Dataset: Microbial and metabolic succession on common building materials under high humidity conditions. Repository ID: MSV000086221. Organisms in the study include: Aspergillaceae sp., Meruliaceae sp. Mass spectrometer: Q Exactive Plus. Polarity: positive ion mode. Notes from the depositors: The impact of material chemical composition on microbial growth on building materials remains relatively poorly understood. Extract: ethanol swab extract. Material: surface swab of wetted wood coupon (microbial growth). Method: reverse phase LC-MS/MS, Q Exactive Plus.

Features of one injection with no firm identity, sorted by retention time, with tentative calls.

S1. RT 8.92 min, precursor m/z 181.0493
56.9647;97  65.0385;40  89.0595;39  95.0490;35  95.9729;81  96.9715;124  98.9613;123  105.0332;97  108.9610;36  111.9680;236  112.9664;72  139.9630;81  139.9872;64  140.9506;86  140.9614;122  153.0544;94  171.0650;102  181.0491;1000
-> The ion is C9H9O4+. Another ion of the same compound would help confirm this.

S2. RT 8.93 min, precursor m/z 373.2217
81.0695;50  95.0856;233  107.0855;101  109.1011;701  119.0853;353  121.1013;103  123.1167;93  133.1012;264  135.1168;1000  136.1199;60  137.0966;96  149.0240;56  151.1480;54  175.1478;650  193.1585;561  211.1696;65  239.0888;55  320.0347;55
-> C19H33O7+; most likely C19H32O7 as [M+H]+. No structure assigned. Estimated probability 0.95.
Annotated peaks: m/z 81.0695 C6H9+; m/z 95.0856 C7H11+; m/z 107.0855 C8H11+; m/z 109.1011 C8H13+; m/z 119.0853 C9H11+; m/z 121.1013 C9H13+; m/z 123.1167 C9H15+; m/z 133.1012 C10H13+; m/z 135.1168 C10H15+; m/z 137.0966 C9H13O+; m/z 149.0240 C8H5O3+; m/z 151.1480 C11H19+; m/z 175.1478 C13H19+; m/z 193.1585 C13H21O+; m/z 211.1696 C13H23O2+
Structure candidates for C19H32O7 [M+H]+, most likely first: CC1=CC(=O)CC(C)(C)C1CCC(C)OC1OC(CO)C(O)C(O)C1O, p=0.12; not listed, p=0.88

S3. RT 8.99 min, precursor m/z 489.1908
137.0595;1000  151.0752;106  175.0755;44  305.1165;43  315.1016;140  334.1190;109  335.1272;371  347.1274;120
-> Ion formula probably C29H29O7+. Estimated probability 0.77.
Annotated peaks: m/z 137.0595 C8H9O2+; m/z 151.0752 C9H11O2+; m/z 175.0755 C11H11O2+; m/z 305.1165 C20H17O3+; m/z 315.1016 C21H15O3+; m/z 334.1190 C21H18O4+•; m/z 335.1272 C21H19O4+; m/z 347.1274 C22H19O4+

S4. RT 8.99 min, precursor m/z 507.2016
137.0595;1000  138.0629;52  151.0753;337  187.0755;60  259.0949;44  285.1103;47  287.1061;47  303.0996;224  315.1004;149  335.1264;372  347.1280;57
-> C29H31O8+; most likely C29H30O8 as [M+H]+. No structure assigned. Estimated probability 0.75.
Annotated peaks: m/z 137.0595 C8H9O2+; m/z 151.0753 C9H11O2+; m/z 187.0755 C12H11O2+; m/z 287.1061 C20H15O2+; m/z 315.1004 C21H15O3+; m/z 335.1264 C21H19O4+; m/z 347.1280 C22H19O4+

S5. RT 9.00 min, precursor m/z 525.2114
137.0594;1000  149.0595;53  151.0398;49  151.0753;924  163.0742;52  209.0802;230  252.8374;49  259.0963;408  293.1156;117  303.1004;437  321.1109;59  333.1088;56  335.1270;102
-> Ion formula probably C29H33O9+. Estimated probability 0.79.
Annotated peaks: m/z 137.0594 C8H9O2+; m/z 149.0595 C9H9O2+; m/z 151.0753 C9H11O2+; m/z 163.0742 C10H11O2+; m/z 209.0802 C11H13O4+; m/z 259.0963 C15H15O4+; m/z 293.1156 C19H17O3+; m/z 303.1004 C20H15O3+; m/z 321.1109 C20H17O4+; m/z 335.1270 C21H19O4+

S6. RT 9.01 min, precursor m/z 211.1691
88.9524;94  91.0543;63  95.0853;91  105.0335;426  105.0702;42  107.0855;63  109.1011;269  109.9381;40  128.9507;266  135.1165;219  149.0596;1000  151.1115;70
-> C13H23O2+; most likely C13H22O2 as [M+H]+. No structure assigned. Much of the strong signal is not assigned to this ion.

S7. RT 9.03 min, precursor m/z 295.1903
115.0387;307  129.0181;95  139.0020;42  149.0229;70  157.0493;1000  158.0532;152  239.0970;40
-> C17H27O4+; most likely C17H26O4 as [M+H]+. No structure assigned. Estimated probability 0.73.
Annotated peaks: m/z 115.0387 C5H7O3+; m/z 129.0181 C5H5O4+; m/z 149.0229 C8H5O3+; m/z 157.0493 C7H9O4+

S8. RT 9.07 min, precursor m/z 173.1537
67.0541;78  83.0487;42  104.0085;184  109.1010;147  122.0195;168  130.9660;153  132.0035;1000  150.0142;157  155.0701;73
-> C10H21O2+; most likely C10H20O2 as [M+H]+. No structure assigned. Much of the strong signal is not assigned to this ion.

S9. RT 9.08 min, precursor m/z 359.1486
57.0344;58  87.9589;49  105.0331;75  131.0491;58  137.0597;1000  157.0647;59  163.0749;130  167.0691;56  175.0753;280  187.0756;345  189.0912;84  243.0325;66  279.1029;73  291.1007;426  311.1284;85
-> [M+H]+ of C20H22O6; a weak lead is pinoresinol, COc1cc(C2OCC3C(c4ccc(O)c(OC)c4)OCC23)ccc1O or something close to it. Estimated probability 0.63.
Annotated peaks: m/z 105.0331 C7H5O+; m/z 131.0491 C9H7O+; m/z 137.0597 C8H9O2+; m/z 157.0647 C11H9O+; m/z 163.0749 C10H11O2+; m/z 167.0691 C9H11O3+; m/z 175.0753 C11H11O2+; m/z 187.0756 C12H11O2+; m/z 189.0912 C12H13O2+; m/z 291.1007 C19H15O3+ (CH8O3 lost); m/z 311.1284 C19H19O4+ (CH4O2 lost)
Structure candidates for C20H22O6 [M+H]+, most likely first: pinoresinol, COc1cc(C2OCC3C(c4ccc(O)c(OC)c4)OCC23)ccc1O, p=0.14; COc1cc(C2c3cc(O)c(OC)cc3CC3C(O)OCC23)ccc1O, p=0.08; COc1ccc(C2OCC3C(c4ccc(OC)c(O)c4)OCC23)cc1O, p=0.04; COc1ccc(C2OCC3C(c4ccc(O)c(OC)c4)OCC23)cc1O, p=0.04; not listed, p=0.70

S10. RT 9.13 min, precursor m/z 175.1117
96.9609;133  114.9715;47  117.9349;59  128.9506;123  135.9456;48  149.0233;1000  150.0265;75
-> Ion formula probably C12H15O+. May be an in-source fragment. Much of the strong signal is not assigned to this ion.

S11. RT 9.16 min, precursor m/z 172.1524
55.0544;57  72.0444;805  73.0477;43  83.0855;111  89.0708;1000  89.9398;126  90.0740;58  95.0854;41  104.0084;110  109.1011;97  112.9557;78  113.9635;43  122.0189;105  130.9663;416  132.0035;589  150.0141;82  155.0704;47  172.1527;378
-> [M+H]+ of C9H18N2O; a weak lead is 3-Cyclohexyl-1,1-dimethylurea, CN(C)C(=O)NC1CCCCC1 or something close to it. The selected precursor is its M+1 isotope peak. Estimated probability 0.51.

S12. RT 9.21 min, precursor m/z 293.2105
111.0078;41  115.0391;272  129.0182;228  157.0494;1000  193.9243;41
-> By mass alone: 115.0391 C5H7O3+. Formula: undetermined. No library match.

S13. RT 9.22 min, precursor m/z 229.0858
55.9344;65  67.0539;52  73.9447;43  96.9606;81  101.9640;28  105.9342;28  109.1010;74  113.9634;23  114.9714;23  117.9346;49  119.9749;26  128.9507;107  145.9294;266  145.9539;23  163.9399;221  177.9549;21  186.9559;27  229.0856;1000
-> Reads as inorganic or metal-containing ion. Estimated probability 0.80.

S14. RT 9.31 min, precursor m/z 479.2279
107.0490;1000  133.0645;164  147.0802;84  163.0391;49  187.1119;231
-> [M+H]+ of C25H34O9; a weak lead is OCC1OC(OC(CCc2ccc(O)cc2)CC(O)CCc2ccc(O)cc2)C(O)C(O)C1O or something close to it. Estimated probability 0.60.
Annotated peaks: m/z 107.0490 C7H7O+; m/z 133.0645 C9H9O+; m/z 147.0802 C10H11O+; m/z 163.0391 C9H7O3+; m/z 187.1119 C13H15O+
Structure candidates for C25H34O9 [M+H]+, most likely first: OCC1OC(OC(CCc2ccc(O)cc2)CC(O)CCc2ccc(O)cc2)C(O)C(O)C1O, p=0.60; OCC1OC(OC(CCCCc2ccc(O)c(O)c2)CCc2ccc(O)cc2)C(O)C(O)C1O, p=0.05; not listed, p=0.35

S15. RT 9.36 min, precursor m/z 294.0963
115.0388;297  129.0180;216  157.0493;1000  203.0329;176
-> Ion formula probably C14H16NO6+. Estimated probability 0.90.
Annotated peaks: m/z 115.0388 C5H7O3+; m/z 129.0180 C5H5O4+; m/z 157.0493 C7H9O4+; m/z 203.0329 C11H7O4+ (C3H9NO2 lost)

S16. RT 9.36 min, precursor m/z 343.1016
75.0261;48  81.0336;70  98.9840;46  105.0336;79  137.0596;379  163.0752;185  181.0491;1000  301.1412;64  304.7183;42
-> [M+H-H2O]+ of C15H20O10; a weak lead is COc1cc(C(=O)OCC2OC(O)C(O)C(O)C2O)cc(OC)c1O or something close to it. Estimated probability 0.51.
Annotated peaks: m/z 81.0336 C5H5O+; m/z 105.0336 C7H5O+; m/z 137.0596 C8H9O2+; m/z 163.0752 C10H11O2+; m/z 181.0491 C9H9O4+
Structure candidates for C15H20O10 [M+H-H2O]+, most likely first: COc1cc(C(=O)OCC2OC(O)C(O)C(O)C2O)cc(OC)c1O, p=0.31; Benzoic acid + 1O, 2MeO, O-Hex, COc1cc(C(=O)OC2OC(CO)C(O)C(O)C2O)cc(OC)c1O, p=0.09; Glucosyringic acid, COc1cc(C(=O)O)cc(OC)c1OC1OC(CO)C(O)C(O)C1O, p=0.07; COc1cc(C(=O)OC2C(O)OC(CO)C(O)C2O)cc(OC)c1O, p=0.03; not listed, p=0.50

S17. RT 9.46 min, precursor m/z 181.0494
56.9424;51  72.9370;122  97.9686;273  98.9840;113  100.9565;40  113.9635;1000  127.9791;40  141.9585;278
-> Ion formula probably C9H9O4+. May be an in-source fragment. Much of the strong signal is not assigned to this ion.

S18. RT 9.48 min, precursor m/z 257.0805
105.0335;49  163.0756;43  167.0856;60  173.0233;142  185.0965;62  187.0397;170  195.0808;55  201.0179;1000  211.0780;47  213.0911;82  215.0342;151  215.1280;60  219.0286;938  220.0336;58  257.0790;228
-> C15H13O4+; most likely C15H12O4 as [M+H]+. No structure assigned. Estimated probability 0.74.
Annotated peaks: m/z 105.0335 C7H5O+; m/z 167.0856 C13H11+ (C2H2O4 lost); m/z 185.0965 C13H13O+ (C2O3 lost); m/z 187.0397 C11H7O3+ (C4H6O lost); m/z 195.0808 C14H11O+ (CH2O3 lost); m/z 213.0911 C14H13O2+ (CO2 lost); m/z 215.0342 C12H7O4+ (C3H6 lost); m/z 257.0790 C15H13O4+ (precursor)
Structure candidates for C15H12O4 [M+H]+, most likely first: 2,2-dimethyl-3H-benzo[g]chromene-4,5,10-trione, CC1(C)CC(=O)C2=C(O1)C(=O)c1ccccc1C2=O, p=0.11; not listed, p=0.89

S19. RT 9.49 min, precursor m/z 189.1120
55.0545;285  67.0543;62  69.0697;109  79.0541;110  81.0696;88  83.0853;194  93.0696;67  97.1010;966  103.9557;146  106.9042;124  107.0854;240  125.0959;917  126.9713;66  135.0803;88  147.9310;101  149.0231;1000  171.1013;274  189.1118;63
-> [M+H]+ of C9H16O4; best candidate, uncertain: Azelaic acid, O=C(O)CCCCCCCC(=O)O. Class: Fatty Acyls. Estimated probability 0.63.
Annotated peaks: m/z 55.0545 C4H7+; m/z 67.0543 C5H7+; m/z 69.0697 C5H9+; m/z 79.0541 C6H7+; m/z 81.0696 C6H9+; m/z 83.0853 C6H11+; m/z 93.0696 C7H9+ (C2H8O4 lost); m/z 97.1010 C7H13+ (C2H4O4 lost); m/z 107.0854 C8H11+ (CH6O4 lost); m/z 125.0959 C8H13O+ (CH2O2 + H2O lost); m/z 135.0803 C9H11O+ (3 H2O lost); m/z 171.1013 C9H15O3+ (H2O lost); m/z 189.1118 C9H17O4+ (precursor)
Structure candidates for C9H16O4 [M+H]+, most likely first: Azelaic acid, O=C(O)CCCCCCCC(=O)O, p=0.63; not listed, p=0.37

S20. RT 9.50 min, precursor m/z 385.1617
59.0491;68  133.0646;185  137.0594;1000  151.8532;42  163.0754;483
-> Likely Secoisolariciresinol, COc1cc(CC(CO)C(CO)Cc2ccc(O)c(OC)c2)ccc1O or a close isomer (C20H26O6, [M+Na]+). Class: Dibenzylbutane lignans. Estimated probability 0.76.
Annotated peaks: m/z 59.0491 C3H7O+; m/z 133.0646 C9H9O+; m/z 137.0594 C8H9O2+; m/z 163.0754 C10H11O2+
Structure candidates for C20H26O6 [M+Na]+, most likely first: Secoisolariciresinol, COc1cc(CC(CO)C(CO)Cc2ccc(O)c(OC)c2)ccc1O, p=0.46; Ligraminol E, COc1cc(CC(CO)Oc2ccc(CCCO)cc2OC)ccc1O, p=0.04; not listed, p=0.50

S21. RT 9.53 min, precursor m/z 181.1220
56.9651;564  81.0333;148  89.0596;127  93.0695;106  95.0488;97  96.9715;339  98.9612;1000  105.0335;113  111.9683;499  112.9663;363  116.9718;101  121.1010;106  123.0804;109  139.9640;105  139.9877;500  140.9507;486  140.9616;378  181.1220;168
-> Ion formula probably C11H17O2+. May be an in-source fragment. Much of the strong signal is not assigned to this ion.

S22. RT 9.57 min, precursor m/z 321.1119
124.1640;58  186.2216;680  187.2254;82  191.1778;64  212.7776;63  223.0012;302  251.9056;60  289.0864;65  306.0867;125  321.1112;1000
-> The ion is C20H17O4+. Another ion of the same compound would help confirm this.

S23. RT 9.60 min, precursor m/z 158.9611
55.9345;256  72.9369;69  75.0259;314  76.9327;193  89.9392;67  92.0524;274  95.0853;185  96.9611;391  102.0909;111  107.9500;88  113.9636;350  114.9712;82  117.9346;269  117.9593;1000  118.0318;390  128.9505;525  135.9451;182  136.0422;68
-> Reads as inorganic or metal-containing ion. Estimated probability 0.80.

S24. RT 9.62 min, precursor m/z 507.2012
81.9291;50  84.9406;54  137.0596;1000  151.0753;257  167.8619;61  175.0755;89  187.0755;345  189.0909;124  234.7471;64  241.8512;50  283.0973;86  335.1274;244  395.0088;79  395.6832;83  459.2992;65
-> Ion formula probably C29H31O8+. Estimated probability 0.78.
Annotated peaks: m/z 137.0596 C8H9O2+; m/z 151.0753 C9H11O2+; m/z 175.0755 C11H11O2+; m/z 187.0755 C12H11O2+; m/z 189.0909 C12H13O2+; m/z 335.1274 C21H19O4+

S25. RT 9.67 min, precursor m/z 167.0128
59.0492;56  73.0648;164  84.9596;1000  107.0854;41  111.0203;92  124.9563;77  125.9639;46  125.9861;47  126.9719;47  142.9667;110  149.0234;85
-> Formula: undetermined. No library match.
